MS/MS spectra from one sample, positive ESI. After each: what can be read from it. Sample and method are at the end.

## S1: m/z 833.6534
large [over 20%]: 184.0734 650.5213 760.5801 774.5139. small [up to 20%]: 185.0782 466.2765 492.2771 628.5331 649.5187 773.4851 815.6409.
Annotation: Likely the lipid SM 44:6;O2 (C49H89N2O6P, [M+H]+). RT = 6.7 min.
Peak assignments: 184.0734 = C5H15NO4P+; 760.5801 = C46H81O6P+•; 815.6409 = C49H88N2O5P+ (H2O lost)

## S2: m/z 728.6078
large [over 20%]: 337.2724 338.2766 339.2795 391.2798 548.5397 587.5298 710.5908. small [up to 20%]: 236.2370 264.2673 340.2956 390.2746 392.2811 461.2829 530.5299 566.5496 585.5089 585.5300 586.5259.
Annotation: Best ion formula, uncertain: C42H82NO8+. RT = 6.8 min

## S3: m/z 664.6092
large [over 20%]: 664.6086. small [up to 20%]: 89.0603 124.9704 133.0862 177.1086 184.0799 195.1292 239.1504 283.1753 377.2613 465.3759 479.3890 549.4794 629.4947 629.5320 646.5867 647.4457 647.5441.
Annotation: Low-mass fragments fit 133.0862 C6H13O3+, 89.0603 C4H9O2+. RT = 6.9 min

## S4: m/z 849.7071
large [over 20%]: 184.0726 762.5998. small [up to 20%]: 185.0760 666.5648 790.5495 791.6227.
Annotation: The ion is C47H98N2O8P+. A better scan would help confirm this. RT = 7.3 min.
Peak assignments: 184.0726 = C5H15NO4P+; 762.5998 = C42H85NO8P+ (C5H13N lost); 791.6227 = C43H88N2O8P+ (C4H10 lost)

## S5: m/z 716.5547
large [over 20%]: 339.2911 716.5557. small [up to 20%]: 100.1133 280.3025 325.2766 326.1662 378.2743 392.2827 392.2997 413.7836 462.3055 506.3532 575.5308 575.5497 601.5190 609.2548 639.3104 698.5323.
Annotation: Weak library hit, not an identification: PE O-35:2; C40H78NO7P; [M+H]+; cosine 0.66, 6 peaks. RT = 7.4 min

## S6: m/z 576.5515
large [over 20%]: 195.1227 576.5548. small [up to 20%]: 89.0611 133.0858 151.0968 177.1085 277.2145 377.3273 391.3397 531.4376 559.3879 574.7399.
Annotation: Likely formula C34H70O5 ([M+NH4]+, ion C34H74NO5+). RT = 7.4 min.
Peak assignments: 151.0968 = C6H15O4+; 195.1227 = C8H19O5+; 377.3273 = C21H45O5+ (C13H29N lost); 391.3397 = C22H47O5+ (C12H27N lost); 576.5548 = C34H74NO5+ precursor
Chance of each structure for C34H70O5 [M+NH4]+: CCCCCCCCCCCCCCCCCCCCCCCCCCOCCOCCOCCOCCO (in silico) (17%); CCCCCCCCCCCCCOCCOCCOCCOCCOCCCCCCCCCCCCC (7%); not listed (76%)

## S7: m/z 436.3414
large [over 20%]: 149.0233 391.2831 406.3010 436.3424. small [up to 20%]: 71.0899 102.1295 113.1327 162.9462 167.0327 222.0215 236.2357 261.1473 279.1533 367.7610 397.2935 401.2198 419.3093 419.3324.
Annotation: Best ion formula, uncertain: C26H46NO4+. The call may need more than this one scan. RT = 7.5 min.
Peak assignments: 113.1327 = C8H17+; 149.0233 = C8H5O3+; 391.2831 = C24H39O4+ (C2H7N lost); 436.3424 = C26H46NO4+ precursor

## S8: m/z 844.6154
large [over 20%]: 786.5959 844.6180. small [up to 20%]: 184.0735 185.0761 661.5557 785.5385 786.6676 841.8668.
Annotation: Likely formula C48H88NO7P ([M+Na]+, ion C48H88NNaO7P+). Likely class: Glycerophospholipids. RT = 7.6 min.
Peak assignments: 786.5959 = C48H83O6P+•; 844.6180 = C48H88NNaO7P+ precursor

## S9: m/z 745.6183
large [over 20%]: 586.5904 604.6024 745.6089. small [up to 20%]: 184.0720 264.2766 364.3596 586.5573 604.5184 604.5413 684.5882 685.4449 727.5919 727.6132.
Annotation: Losses from the precursor: C2H8NO4P to 604.6024. Ranked ion formulas (unconfirmed): C42H86N2O6P+ (score 0.18, explains 78%). RT = 7.7 min

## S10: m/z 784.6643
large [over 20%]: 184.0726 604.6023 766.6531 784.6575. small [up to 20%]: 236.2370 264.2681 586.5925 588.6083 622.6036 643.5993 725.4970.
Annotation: Losses from the precursor: H2O to 766.6531, C6H12O6 to 604.6023. RT = 7.9 min

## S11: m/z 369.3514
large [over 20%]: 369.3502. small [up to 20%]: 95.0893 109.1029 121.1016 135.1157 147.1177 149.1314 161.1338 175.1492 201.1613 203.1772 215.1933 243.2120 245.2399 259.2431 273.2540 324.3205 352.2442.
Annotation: The ion is C27H45+. RT = 8.0 min

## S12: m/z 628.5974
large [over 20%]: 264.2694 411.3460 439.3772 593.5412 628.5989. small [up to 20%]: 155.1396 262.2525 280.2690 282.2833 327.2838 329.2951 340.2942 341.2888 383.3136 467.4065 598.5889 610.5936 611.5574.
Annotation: Best ion formula, uncertain: C42H78NO2+. A better scan would help confirm this. RT = 8.1 min

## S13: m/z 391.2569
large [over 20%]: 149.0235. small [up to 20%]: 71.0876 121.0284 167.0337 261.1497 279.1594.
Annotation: Ranked ion formulas (unconfirmed): C22H35N2O4+ (score 0.34, explains 87%). RT = 8.2 min

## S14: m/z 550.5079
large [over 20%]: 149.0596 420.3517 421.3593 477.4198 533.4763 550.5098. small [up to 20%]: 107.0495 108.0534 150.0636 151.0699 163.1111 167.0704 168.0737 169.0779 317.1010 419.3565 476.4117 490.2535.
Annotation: Best ion formula, uncertain: C35H66NO3+. The selected precursor is its M+2 isotope peak. RT = 8.2 min

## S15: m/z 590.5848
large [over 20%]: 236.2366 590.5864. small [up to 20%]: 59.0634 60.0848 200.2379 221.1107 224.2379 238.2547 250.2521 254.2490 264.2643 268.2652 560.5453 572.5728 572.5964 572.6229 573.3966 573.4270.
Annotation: Ranked ion formulas (unconfirmed): C39H76NO2+ (score 0.91, explains 47%). If C39H76NO2+: main product ions: 268.2652 C17H34NO+, 254.2490 C16H32NO+, 250.2521 C17H32N+, 236.2366 C16H30N+, 224.2379 C15H30N+, 200.2379 C13H30N+. RT = 8.2 min

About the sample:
Sample origin: Rattus norvegicus
Material: plasma
Method: RP LC-QTOF
Data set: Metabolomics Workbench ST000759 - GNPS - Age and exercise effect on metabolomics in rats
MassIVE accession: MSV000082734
